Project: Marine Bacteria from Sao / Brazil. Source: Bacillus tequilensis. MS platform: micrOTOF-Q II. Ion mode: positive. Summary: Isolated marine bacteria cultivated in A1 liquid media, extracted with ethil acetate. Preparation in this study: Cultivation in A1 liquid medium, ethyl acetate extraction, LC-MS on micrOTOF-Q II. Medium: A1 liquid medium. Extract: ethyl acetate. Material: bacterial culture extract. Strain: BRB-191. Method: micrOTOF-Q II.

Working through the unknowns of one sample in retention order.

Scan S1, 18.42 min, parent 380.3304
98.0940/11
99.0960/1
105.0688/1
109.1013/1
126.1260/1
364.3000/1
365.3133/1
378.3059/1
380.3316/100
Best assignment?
Low-mass fragments fit 126.1260 C8H16N+, 109.1013 C8H13+.

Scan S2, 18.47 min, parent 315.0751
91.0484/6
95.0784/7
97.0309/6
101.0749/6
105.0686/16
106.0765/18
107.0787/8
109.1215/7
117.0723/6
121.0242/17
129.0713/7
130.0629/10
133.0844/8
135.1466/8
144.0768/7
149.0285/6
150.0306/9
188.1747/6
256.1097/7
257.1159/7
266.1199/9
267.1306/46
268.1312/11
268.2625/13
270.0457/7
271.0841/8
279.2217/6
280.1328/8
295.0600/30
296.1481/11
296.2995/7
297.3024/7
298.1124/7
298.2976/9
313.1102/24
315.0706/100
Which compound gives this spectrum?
The ion is C17H12N2NaO3+. Another ion of the same compound would help confirm this.

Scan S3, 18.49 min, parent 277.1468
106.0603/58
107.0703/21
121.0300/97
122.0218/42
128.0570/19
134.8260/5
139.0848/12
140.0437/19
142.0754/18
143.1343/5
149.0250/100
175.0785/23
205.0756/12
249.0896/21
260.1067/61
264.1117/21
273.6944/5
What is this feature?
Formula candidates: C13H25O4S+ (56% of fragment height).

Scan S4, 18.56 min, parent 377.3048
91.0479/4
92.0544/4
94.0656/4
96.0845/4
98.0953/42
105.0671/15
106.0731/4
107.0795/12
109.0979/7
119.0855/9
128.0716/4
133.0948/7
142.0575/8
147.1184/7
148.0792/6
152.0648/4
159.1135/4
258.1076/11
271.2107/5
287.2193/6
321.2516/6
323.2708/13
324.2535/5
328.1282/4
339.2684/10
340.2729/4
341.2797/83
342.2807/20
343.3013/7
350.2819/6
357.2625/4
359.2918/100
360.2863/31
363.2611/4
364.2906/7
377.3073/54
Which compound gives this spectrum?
C24H41O3+; most likely C24H40O3 as [M+H]+. No structure assigned. Confidence 0.82.
Assigned peaks: 119.0855 C9H11+; 323.2708 C24H35+ (loss of 3 H2O); 341.2797 C24H37O+ (loss of 2 H2O); 359.2918 C24H39O2+ (loss of H2O); 377.3073 precursor

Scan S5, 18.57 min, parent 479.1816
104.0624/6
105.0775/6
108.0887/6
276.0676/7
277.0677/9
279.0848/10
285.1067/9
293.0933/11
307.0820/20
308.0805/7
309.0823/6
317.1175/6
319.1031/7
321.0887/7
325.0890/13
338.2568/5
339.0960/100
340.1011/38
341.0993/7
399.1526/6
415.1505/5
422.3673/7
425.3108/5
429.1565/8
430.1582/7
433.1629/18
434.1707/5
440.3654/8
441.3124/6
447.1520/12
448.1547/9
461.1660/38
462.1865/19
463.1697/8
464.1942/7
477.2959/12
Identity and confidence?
Mass differences fit H2O to 461.1660, CH4O to 447.1520.

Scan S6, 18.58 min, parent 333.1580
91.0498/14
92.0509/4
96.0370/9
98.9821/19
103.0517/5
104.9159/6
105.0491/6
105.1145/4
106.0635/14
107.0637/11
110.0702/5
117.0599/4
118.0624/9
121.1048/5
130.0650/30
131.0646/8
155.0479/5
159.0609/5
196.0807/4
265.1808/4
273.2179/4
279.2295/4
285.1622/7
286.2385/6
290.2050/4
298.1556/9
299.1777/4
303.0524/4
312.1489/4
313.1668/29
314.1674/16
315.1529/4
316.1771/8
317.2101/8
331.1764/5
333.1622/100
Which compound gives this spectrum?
Low-mass fragments fit 130.0650 C9H8N+, 105.1145 C3H13N4+.

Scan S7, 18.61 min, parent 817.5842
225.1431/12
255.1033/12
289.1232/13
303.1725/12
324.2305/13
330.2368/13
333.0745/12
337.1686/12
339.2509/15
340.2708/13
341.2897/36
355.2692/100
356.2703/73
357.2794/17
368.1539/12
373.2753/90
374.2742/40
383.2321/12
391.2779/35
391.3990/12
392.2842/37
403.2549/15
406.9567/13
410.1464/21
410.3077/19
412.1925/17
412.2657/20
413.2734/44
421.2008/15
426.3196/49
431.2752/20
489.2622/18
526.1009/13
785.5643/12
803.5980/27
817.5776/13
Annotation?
Best ion formula, uncertain: C48H81O10+.

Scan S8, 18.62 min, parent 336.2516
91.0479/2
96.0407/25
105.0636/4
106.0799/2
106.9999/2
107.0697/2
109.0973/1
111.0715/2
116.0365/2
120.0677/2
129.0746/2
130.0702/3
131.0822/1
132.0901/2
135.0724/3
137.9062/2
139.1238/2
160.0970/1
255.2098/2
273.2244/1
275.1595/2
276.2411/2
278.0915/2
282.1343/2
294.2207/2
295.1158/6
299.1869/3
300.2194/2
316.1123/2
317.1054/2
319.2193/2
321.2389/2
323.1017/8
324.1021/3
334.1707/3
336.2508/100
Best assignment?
Low-mass fragments fit 107.0697 C4H11O3+, 105.0636 C3H9N2O2+.

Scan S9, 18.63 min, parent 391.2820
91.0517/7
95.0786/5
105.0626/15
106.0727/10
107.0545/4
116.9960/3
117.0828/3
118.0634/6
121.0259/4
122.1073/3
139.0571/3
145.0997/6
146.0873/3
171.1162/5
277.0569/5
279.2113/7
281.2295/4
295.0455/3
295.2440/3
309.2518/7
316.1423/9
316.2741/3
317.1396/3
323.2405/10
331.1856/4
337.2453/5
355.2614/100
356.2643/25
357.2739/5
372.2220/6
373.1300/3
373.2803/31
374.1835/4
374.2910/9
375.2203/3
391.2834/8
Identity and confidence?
Best ion formula, uncertain: C24H39O4+. This spectrum alone may not be enough to confirm it. Confidence 0.63.
Assigned peaks: 145.0997 C11H13+; 171.1162 C13H15+; 279.2113 C21H27+; 355.2614 C24H35O2+ (loss of 2 H2O); 391.2834 precursor

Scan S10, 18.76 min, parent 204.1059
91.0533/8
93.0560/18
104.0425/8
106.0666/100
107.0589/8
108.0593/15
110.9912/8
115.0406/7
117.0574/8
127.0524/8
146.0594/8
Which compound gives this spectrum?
Formula candidates: C9H18NO2S+ (42% of fragment height).

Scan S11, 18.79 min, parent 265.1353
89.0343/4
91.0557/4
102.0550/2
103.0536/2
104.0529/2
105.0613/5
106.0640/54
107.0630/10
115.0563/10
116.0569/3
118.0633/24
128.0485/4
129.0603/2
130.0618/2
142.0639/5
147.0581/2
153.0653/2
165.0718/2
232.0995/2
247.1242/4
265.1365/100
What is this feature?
Formula candidates: C17H17N2O+ (47% of fragment height); C14H21N2OS+ (83% of fragment height). The first would be C17H16N2O as [M+H]+. Assuming C17H17N2O+: fragment formulas: 247.1242 C17H15N2+, 142.0639 C10H8N+, 128.0485 C9H6N+, 118.0633 C8H8N+, 106.0640 C7H8N+.

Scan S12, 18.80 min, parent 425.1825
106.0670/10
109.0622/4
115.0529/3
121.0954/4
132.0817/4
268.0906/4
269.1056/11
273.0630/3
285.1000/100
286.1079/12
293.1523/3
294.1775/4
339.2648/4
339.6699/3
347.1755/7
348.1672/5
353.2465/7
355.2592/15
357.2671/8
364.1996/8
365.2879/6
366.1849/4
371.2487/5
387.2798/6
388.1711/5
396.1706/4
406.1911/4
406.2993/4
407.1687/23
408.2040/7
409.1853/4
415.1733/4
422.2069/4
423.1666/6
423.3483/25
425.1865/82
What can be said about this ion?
Mass differences fit H2O to 407.1687. Formula candidates: C20H30N2O6P+ (55% of fragment height); C22H25N4O5+ (54% of fragment height).

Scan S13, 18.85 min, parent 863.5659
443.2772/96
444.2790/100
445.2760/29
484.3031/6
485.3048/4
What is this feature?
Best ion formula, uncertain: C50H80NaO10+. Confidence 0.54.

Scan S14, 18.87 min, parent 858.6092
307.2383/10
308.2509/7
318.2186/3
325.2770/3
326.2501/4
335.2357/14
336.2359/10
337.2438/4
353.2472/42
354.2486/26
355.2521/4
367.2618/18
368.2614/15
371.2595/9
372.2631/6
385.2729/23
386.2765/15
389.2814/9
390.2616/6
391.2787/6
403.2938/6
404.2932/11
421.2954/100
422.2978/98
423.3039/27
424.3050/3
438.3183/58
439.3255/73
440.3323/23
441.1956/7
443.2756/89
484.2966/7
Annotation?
Tentatively COC(=O)CCC(C)C1CCC2C3C(O)CC4CC(O)CCC4(C)C3CC(=O)C12C or a related isomer (C25H40O5, [2M+NH4]+). Another ion of the same compound would help confirm this. Confidence 0.54.
Assigned peaks: 307.2383 C23H31+; 335.2357 C24H31O+; 336.2359 C16H34NO6+; 353.2472 C24H33O2+; 354.2486 C16H36NO7+; 367.2618 C25H35O2+; 368.2614 C17H38NO7+; 385.2729 C25H37O3+; 389.2814 C28H37O+; 390.2616 C23H36NO4+; 391.2787 C24H39O4+; 403.2938 C29H39O+; 404.2932 C28H38NO+; 438.3183 C25H44NO5+; 439.3255 C22H47O8+

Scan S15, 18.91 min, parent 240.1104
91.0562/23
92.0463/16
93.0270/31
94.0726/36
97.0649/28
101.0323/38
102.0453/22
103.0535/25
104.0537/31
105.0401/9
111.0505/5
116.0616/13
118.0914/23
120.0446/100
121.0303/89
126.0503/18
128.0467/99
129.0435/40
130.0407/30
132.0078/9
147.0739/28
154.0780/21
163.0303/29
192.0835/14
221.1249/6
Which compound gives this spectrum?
Low-mass fragments fit 147.0739 C5H11N2O3+.

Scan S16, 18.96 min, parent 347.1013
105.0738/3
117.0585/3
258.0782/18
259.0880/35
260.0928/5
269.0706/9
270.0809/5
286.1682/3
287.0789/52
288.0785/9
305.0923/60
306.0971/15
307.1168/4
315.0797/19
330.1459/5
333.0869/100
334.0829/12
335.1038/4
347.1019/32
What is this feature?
C20H15N2O4+; most likely C20H14N2O4 as [M+H]+. No structure assigned. Confidence 0.78.
Structure candidates for C20H14N2O4 [M+H]+, most likely first: COC(=O)c1cc2c([nH]c3ccccc32)c(-c2ccc3c(c2)OCO3)n1 (0.45); COC(=O)c1cc(-c2nc(C=O)cc3c2[nH]c2ccccc23)ccc1O (0.05); other (0.50)
Assigned peaks: 259.0880 C17H11N2O+ (loss of C3H4O3); 287.0789 C18H11N2O2+ (loss of C2H4O2); 305.0923 C18H13N2O3+ (loss of C2H2O); 333.0869 C19H13N2O4+ (loss of CH2); 347.1019 precursor
